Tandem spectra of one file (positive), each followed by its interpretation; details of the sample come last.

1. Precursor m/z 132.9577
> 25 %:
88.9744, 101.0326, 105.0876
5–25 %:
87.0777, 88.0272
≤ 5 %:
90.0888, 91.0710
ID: Reads as inorganic or metal-containing ion. This scan alone may not settle the call. (p = 0.73). RT = 10.3 min

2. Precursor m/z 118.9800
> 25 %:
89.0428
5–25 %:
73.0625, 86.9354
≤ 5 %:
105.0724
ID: Reads as inorganic or metal-containing ion. This scan alone may not settle the call. (p = 0.78). RT = 10.3 min

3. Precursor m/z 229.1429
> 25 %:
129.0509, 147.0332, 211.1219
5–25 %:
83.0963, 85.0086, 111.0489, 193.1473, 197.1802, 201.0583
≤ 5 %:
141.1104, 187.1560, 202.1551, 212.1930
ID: Tentative composition C12H21O4+. This scan alone may not settle the call. Some main peaks are unassigned, so the spectrum may be mixed. RT = 10.3 min

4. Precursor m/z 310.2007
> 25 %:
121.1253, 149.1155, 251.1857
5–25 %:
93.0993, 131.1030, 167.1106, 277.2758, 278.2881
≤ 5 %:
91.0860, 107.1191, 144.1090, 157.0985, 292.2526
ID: Ion formula C15H29NNaO4+; adduct and structure open. This ion alone may not settle the call. Some main peaks are unassigned, so the spectrum may be mixed. RT = 10.3 min

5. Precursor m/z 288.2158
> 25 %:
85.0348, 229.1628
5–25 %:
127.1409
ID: Tentative composition C15H30NO4+. This scan alone may not settle the call. Some main peaks are unassigned, so the spectrum may be mixed. RT = 10.3 min

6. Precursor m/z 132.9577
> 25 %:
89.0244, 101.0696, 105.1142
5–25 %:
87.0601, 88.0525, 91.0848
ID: Reads as inorganic or metal-containing ion. This scan alone may not settle the call. (p = 0.70). RT = 10.3 min

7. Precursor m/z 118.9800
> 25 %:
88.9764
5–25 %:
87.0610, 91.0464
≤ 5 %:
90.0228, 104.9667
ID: Reads as inorganic or metal-containing ion. This scan alone may not settle the call. (p = 0.78). RT = 10.3 min

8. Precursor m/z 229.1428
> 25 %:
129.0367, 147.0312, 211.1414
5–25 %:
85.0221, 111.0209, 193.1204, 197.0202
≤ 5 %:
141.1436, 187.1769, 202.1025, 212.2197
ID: Tentative composition C12H21O4+. This scan alone may not settle the call. Some main peaks are unassigned, so the spectrum may be mixed. RT = 10.3 min

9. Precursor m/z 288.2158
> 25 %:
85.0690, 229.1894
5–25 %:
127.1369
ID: Ion formula C15H30NO4+; adduct and structure open. This scan alone may not settle the call. Some main peaks are unassigned, so the spectrum may be mixed. RT = 10.4 min

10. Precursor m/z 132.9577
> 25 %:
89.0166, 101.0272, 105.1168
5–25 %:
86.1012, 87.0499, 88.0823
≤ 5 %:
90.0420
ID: Reads as inorganic or metal-containing ion. This scan alone may not settle the call. (p = 0.64). RT = 10.4 min

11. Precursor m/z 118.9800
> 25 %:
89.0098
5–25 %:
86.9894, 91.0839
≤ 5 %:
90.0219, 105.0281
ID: Reads as inorganic or metal-containing ion. This scan alone may not settle the call. (p = 0.78). RT = 10.4 min

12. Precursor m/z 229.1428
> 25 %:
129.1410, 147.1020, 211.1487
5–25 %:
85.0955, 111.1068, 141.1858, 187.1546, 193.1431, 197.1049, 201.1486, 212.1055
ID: Ion formula C12H21O4+; adduct and structure open. This scan alone may not settle the call. Some main peaks are unassigned, so the spectrum may be mixed. RT = 10.4 min

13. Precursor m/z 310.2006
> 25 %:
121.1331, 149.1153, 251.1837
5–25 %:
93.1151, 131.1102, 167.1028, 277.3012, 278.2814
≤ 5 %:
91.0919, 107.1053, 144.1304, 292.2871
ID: Tentative composition C15H29NNaO4+. This ion alone may not settle the call. Some main peaks are unassigned, so the spectrum may be mixed. RT = 10.4 min

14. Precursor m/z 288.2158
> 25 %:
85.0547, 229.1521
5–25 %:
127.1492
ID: Tentative composition C15H30NO4+. This scan alone may not settle the call. Some main peaks are unassigned, so the spectrum may be mixed. RT = 10.4 min

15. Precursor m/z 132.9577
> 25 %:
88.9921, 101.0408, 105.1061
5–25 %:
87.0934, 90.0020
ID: Reads as inorganic or metal-containing ion. This scan alone may not settle the call. (p = 0.68). RT = 10.4 min

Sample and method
Organism or sample type: Homo sapiens
MS platform: LTQ Orbitrap Velos (Thermo Scientific)
Material: maternal plasma
Dataset: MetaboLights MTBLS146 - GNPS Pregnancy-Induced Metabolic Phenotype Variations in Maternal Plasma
